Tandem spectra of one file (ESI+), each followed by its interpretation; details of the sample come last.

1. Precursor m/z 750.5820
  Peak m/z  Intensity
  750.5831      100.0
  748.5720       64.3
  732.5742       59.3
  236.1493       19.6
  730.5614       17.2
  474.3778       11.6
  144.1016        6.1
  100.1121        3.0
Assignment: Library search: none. Formula candidates: C42H81NNaO8+ 0.55. Top candidate: [M+Na]+ of C42H81NO8. Under C42H81NNaO8+: fragment formulas: 732.5742 C42H79NNaO7+, 474.3778 C26H52NO6+, 236.1493 C10H22NO5+, 144.1016 C7H14NO2+, 100.1121 C6H14N+. Elutes at 20.4 min.

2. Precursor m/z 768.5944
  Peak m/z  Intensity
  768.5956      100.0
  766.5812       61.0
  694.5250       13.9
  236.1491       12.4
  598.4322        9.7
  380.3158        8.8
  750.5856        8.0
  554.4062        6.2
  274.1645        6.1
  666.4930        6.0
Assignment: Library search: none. Formula: undetermined. Losses from the precursor: H2O to 750.5856. Elutes at 20.4 min.

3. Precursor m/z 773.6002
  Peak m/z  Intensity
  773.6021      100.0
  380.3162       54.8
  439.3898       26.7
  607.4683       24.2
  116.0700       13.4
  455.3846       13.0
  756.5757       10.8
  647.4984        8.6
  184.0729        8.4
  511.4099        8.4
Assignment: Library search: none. Formula: undetermined. Losses from the precursor: NH3 to 756.5757. Fragments with one fitting formula: 116.0700 C5H10NO2+. Elutes at 20.4 min.

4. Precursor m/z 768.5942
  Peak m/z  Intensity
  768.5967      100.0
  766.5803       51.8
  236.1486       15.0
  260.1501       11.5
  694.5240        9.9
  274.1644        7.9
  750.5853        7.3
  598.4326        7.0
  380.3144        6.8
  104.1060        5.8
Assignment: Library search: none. Formula: undetermined. Losses from the precursor: H2O to 750.5853. Fragments with one fitting formula: 104.1060 C5H14NO+. Elutes at 20.4 min.

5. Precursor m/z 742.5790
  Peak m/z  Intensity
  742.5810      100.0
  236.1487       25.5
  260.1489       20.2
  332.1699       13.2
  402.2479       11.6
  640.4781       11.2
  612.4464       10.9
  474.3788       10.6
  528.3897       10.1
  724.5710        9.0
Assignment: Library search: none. Formula candidates: C42H80NO9+ 0.64. Top candidate: [M+H]+ of C42H79NO9. Under C42H80NO9+: peaks explained: 724.5710 C42H78NO8+, 640.4781 C36H66NO8+, 612.4464 C34H62NO8+, 528.3897 C29H54NO7+, 474.3788 C26H52NO6+, 402.2479 C20H36NO7+, 332.1699 C15H26NO7+, 260.1489 C12H22NO5+, 236.1487 C10H22NO5+. Elutes at 20.4 min.

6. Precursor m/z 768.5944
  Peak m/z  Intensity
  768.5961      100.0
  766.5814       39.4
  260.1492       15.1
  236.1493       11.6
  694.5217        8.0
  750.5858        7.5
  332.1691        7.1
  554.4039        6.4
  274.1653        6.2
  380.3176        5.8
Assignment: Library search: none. Formula: undetermined. Losses from the precursor: H2O to 750.5858. Elutes at 20.4 min.

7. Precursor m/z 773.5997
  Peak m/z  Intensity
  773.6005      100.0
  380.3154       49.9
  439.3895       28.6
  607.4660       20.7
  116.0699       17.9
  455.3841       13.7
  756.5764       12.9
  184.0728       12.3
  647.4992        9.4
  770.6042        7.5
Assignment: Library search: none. Formula: undetermined. Fragments with one fitting formula: 116.0699 C5H10NO2+. Elutes at 20.4 min.

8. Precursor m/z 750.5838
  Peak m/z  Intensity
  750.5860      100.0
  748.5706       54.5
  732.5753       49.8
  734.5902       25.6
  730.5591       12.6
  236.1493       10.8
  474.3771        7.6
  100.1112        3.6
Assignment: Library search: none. Formula candidates: C42H81NNaO8+ 0.79. Top candidate: [M+Na]+ of C42H81NO8. Under C42H81NNaO8+: main product ions: 732.5753 C42H79NNaO7+, 474.3771 C26H52NO6+, 236.1493 C10H22NO5+, 100.1112 C6H14N+. Losses from the precursor: H2O to 732.5753. Elutes at 20.4 min.

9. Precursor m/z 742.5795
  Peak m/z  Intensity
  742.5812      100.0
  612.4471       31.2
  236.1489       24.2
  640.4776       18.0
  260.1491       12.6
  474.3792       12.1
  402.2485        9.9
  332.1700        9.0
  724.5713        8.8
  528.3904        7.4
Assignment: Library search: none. Formula candidates: C42H80NO9+ 0.85. Top candidate: [M+H]+ of C42H79NO9. Under C42H80NO9+: fragment formulas: 724.5713 C42H78NO8+, 640.4776 C36H66NO8+, 612.4471 C34H62NO8+, 528.3904 C29H54NO7+, 474.3792 C26H52NO6+, 402.2485 C20H36NO7+, 332.1700 C15H26NO7+, 260.1491 C12H22NO5+, 236.1489 C10H22NO5+. Elutes at 20.5 min.

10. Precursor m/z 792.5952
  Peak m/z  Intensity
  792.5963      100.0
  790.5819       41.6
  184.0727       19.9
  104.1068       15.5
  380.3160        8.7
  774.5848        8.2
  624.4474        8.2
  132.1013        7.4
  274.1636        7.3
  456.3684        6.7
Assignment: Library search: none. Formula: undetermined. Losses from the precursor: H2O to 774.5848. Fragments with one fitting formula: 104.1068 C5H14NO+. Often a marker: 104.1068 (choline); isomers are possible. Elutes at 20.5 min.

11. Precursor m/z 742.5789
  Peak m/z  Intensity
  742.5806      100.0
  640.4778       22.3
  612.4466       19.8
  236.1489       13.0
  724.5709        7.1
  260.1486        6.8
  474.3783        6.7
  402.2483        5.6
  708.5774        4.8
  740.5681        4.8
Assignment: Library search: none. Formula candidates: C42H80NO9+ 0.73. Top candidate: [M+H]+ of C42H79NO9. Under C42H80NO9+: main product ions: 724.5709 C42H78NO8+, 640.4778 C36H66NO8+, 612.4466 C34H62NO8+, 474.3783 C26H52NO6+, 402.2483 C20H36NO7+, 260.1486 C12H22NO5+, 236.1489 C10H22NO5+. Elutes at 20.5 min.

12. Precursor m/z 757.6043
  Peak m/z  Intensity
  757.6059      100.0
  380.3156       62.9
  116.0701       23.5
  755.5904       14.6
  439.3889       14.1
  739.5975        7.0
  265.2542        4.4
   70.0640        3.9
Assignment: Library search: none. Formula candidates: C46H81N2O6+ 0.18. Fragments with one fitting formula: 116.0701 C5H10NO2+. Elutes at 20.5 min.

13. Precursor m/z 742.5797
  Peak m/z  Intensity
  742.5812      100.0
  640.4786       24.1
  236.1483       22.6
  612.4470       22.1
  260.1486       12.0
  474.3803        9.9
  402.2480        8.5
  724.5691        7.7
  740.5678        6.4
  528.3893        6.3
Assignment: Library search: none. Formula candidates: C42H80NO9+ 0.89. Top candidate: [M+H]+ of C42H79NO9. Under C42H80NO9+: main product ions: 724.5691 C42H78NO8+, 640.4786 C36H66NO8+, 612.4470 C34H62NO8+, 528.3893 C29H54NO7+, 474.3803 C26H52NO6+, 402.2480 C20H36NO7+, 260.1486 C12H22NO5+, 236.1483 C10H22NO5+. Losses from the precursor: H2O to 724.5691. Elutes at 20.5 min.

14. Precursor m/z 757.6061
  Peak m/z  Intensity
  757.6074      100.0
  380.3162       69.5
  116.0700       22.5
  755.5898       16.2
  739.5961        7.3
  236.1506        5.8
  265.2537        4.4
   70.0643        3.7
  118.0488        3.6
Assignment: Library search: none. Formula candidates: C46H81N2O6+ 0.29. Losses from the precursor: H2O to 739.5961. Fragments with one fitting formula: 118.0488 C4H8NO3+, 116.0700 C5H10NO2+, 70.0643 C4H8N+. Elutes at 20.5 min.

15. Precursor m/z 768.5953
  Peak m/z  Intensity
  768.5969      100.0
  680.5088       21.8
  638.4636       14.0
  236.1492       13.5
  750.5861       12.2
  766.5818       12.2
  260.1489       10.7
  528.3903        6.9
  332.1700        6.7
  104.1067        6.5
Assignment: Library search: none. Formula: undetermined. Losses from the precursor: H2O to 750.5861. Fragments with one fitting formula: 104.1067 C5H14NO+. Often a marker: 104.1067 (choline); isomers are possible. Elutes at 20.5 min.

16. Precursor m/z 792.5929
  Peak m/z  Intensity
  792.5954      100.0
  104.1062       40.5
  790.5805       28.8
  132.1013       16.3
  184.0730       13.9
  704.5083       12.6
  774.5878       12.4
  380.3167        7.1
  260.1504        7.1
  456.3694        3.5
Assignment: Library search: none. Formula: undetermined. Fragments with one fitting formula: 104.1062 C5H14NO+. Often a marker: 104.1062 (choline); isomers are possible. Elutes at 20.5 min.

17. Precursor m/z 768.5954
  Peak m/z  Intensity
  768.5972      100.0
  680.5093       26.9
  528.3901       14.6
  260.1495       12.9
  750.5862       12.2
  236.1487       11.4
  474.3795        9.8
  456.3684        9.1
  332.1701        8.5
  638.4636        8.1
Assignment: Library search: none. Formula: undetermined. Losses from the precursor: H2O to 750.5862. Elutes at 20.6 min.

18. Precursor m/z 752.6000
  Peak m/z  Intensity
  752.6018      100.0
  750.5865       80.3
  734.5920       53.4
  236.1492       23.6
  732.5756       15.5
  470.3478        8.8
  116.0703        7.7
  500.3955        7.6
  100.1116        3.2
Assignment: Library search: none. Formula candidates: C44H82NO8+ 0.81; C42H83NNaO8+ 0.18. Top candidate: [M+H]+ of C44H81NO8. Under C44H82NO8+: fragments: 734.5920 C44H80NO7+, 500.3955 C28H54NO6+, 470.3478 C26H48NO6+, 236.1492 C10H22NO5+, 116.0703 C5H10NO2+, 100.1116 C6H14N+. Elutes at 20.6 min.

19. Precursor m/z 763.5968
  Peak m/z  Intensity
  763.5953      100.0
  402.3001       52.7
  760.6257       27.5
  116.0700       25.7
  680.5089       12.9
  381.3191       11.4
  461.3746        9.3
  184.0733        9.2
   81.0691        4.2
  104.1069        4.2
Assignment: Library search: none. Formula: undetermined. Fragments with one fitting formula: 116.0700 C5H10NO2+, 104.1069 C5H14NO+, 81.0691 C6H9+. Elutes at 20.6 min.

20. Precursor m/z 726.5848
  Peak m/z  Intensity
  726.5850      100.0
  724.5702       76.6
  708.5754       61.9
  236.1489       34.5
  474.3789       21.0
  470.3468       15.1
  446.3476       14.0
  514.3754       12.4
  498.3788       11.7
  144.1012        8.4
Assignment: Tentative composition C42H80NO8+. Elutes at 20.6 min.
Peak formulas, by exact mass: 144.1012 = C7H14NO2+ | 236.1489 = C10H22NO5+ | 446.3476 = C24H48NO6+ | 470.3468 = C26H48NO6+ | 474.3789 = C26H52NO6+ | 498.3788 = C28H52NO6+ | 514.3754 = C28H52NO7+ | 708.5754 = C42H78NO7+ | 726.5850 = C42H80NO8+ precursor

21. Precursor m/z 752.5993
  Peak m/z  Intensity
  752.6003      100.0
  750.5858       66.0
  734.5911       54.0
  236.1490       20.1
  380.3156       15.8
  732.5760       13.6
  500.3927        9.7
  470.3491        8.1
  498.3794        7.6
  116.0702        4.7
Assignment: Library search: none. Formula candidates: C44H82NO8+ 0.79; C42H83NNaO8+ 0.20. Top candidate: [M+H]+ of C44H81NO8. Under C44H82NO8+: fragment formulas: 734.5911 C44H80NO7+, 500.3927 C28H54NO6+, 498.3794 C28H52NO6+, 470.3491 C26H48NO6+, 380.3156 C23H42NO3+, 236.1490 C10H22NO5+, 116.0702 C5H10NO2+. Elutes at 20.6 min.

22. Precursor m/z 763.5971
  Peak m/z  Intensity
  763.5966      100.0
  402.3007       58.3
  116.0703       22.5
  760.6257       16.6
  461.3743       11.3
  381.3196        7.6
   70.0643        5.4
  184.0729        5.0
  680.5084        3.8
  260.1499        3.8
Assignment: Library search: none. Formula: undetermined. Fragments with one fitting formula: 116.0703 C5H10NO2+, 70.0643 C4H8N+. Elutes at 20.6 min.

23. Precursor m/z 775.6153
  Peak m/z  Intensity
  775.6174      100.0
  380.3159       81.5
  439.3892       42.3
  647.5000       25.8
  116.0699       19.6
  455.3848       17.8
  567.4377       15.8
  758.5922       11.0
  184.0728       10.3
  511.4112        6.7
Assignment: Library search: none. Formula: undetermined. Fragments with one fitting formula: 116.0699 C5H10NO2+. Elutes at 20.6 min.

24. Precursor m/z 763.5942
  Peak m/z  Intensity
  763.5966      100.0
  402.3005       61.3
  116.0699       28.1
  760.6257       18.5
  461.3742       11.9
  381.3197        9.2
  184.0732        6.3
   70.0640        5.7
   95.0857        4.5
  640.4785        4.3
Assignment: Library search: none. Formula: undetermined. Fragments with one fitting formula: 116.0699 C5H10NO2+, 95.0857 C7H11+. Elutes at 20.6 min.

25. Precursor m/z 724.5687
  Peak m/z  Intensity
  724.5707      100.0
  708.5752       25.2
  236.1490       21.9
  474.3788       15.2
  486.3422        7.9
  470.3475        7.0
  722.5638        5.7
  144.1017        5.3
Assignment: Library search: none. Formula candidates: C42H78NO8+ 0.44. Fragments with one fitting formula: 144.1017 C7H14NO2+. Elutes at 20.7 min.

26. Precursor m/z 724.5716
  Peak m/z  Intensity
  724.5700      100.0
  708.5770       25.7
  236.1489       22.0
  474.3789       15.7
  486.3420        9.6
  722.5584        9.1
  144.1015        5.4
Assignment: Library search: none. Formula candidates: C42H78NO8+ 0.90. Top candidate: [M+H]+ of C42H77NO8. Under C42H78NO8+: fragment formulas: 486.3420 C26H48NO7+, 474.3789 C26H52NO6+, 236.1489 C10H22NO5+, 144.1015 C7H14NO2+. Elutes at 20.7 min.

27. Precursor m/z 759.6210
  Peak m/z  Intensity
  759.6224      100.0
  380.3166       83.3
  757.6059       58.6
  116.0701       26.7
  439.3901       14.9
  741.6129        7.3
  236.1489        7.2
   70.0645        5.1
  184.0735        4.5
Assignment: The ion at 380.3166 would be the monomer if this is a proton-bound dimer. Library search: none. Formula candidates: C46H83N2O6+ 0.47. Fragments with one fitting formula: 116.0701 C5H10NO2+, 70.0645 C4H8N+. Elutes at 20.7 min.

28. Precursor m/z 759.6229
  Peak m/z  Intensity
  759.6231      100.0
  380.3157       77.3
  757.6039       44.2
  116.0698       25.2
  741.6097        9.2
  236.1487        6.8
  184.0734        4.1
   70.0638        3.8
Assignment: The ion at 380.3157 would be the monomer if this is a proton-bound dimer. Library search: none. Formula candidates: C46H83N2O6+ 0.77. Top candidate: [M+H]+ of C46H82N2O6. Under C46H83N2O6+: main product ions: 741.6097 C46H81N2O5+, 380.3157 C23H42NO3+, 236.1487 C10H22NO5+, 116.0698 C5H10NO2+. Losses from the precursor: H2O to 741.6097. Elutes at 20.8 min.

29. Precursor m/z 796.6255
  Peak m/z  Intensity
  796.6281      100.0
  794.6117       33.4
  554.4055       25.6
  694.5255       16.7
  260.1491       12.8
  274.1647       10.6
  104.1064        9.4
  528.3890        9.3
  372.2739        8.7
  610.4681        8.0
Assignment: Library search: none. Formula: undetermined. Fragments with one fitting formula: 104.1064 C5H14NO+. Often a marker: 104.1064 (choline); isomers are possible. Elutes at 20.8 min.

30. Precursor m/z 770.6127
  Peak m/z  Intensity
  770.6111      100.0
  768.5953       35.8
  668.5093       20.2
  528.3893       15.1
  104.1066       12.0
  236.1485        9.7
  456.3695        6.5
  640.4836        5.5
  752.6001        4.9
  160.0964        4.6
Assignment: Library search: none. Formula: undetermined. Losses from the precursor: H2O to 752.6001. Fragments with one fitting formula: 104.1066 C5H14NO+. Often a marker: 104.1066 (choline); isomers are possible. Elutes at 20.8 min.

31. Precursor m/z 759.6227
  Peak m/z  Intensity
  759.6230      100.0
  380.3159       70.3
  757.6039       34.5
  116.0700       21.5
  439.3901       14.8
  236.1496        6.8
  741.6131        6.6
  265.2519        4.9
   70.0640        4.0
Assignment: The ion at 380.3159 would be the monomer if this is a proton-bound dimer. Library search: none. Formula candidates: C46H83N2O6+ 0.78. Top candidate: [M+H]+ of C46H82N2O6. Under C46H83N2O6+: assigned ions: 741.6131 C46H81N2O5+, 380.3159 C23H42NO3+, 265.2519 C18H33O+, 236.1496 C10H22NO5+, 116.0700 C5H10NO2+, 70.0640 C4H8N+. Elutes at 20.8 min.

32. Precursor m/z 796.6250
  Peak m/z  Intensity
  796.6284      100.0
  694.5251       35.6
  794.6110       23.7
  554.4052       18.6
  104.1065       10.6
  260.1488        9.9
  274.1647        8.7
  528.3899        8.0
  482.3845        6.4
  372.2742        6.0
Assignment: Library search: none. Formula: undetermined. Fragments with one fitting formula: 104.1065 C5H14NO+. Often a marker: 104.1065 (choline); isomers are possible. Elutes at 20.8 min.

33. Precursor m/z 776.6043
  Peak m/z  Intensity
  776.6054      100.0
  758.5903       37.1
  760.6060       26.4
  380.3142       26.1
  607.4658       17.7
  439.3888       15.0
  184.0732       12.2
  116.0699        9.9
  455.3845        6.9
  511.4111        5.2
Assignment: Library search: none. Formula: undetermined. Losses from the precursor: H2O to 758.5903. Fragments with one fitting formula: 116.0699 C5H10NO2+. Elutes at 20.8 min.

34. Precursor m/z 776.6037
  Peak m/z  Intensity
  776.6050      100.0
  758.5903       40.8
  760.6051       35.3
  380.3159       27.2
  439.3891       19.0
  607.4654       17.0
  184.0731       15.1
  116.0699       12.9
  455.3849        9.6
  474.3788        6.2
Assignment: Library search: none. Formula: undetermined. Losses from the precursor: H2O to 758.5903. Fragments with one fitting formula: 116.0699 C5H10NO2+. Elutes at 20.8 min.

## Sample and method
Organism: Dichothrix
Acquired on: impact II
Preparation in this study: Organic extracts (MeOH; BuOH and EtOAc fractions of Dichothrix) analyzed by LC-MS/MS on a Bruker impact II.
Sample metadata: extract: butanol
Data set: Sea Urchin Feeding studies
Repository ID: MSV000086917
